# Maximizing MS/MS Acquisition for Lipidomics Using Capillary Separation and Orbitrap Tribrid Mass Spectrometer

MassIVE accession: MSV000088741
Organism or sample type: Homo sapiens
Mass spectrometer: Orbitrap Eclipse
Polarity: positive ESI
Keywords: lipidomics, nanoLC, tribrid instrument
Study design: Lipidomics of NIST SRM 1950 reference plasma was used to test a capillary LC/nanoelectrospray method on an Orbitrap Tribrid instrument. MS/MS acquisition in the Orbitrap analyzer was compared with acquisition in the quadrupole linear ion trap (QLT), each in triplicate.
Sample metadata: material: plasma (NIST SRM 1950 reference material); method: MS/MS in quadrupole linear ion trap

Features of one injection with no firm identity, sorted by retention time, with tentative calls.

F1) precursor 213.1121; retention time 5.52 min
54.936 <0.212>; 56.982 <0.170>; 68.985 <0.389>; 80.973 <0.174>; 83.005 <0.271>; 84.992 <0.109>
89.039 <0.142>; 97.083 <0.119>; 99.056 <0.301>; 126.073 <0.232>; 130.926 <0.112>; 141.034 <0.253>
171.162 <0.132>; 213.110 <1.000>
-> No annotation.

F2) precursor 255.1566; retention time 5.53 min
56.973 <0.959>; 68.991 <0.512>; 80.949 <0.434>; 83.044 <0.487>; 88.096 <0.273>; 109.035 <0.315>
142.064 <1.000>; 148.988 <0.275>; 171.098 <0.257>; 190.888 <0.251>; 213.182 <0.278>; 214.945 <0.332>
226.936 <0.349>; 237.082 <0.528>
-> Unknown.

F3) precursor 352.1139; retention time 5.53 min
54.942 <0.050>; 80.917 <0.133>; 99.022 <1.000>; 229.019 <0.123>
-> Formula candidates: C16H19FN3O3S+, score 0.65; C15H18N3O7+, score 0.18. The first would be C16H18FN3O3S as [M+H]+.
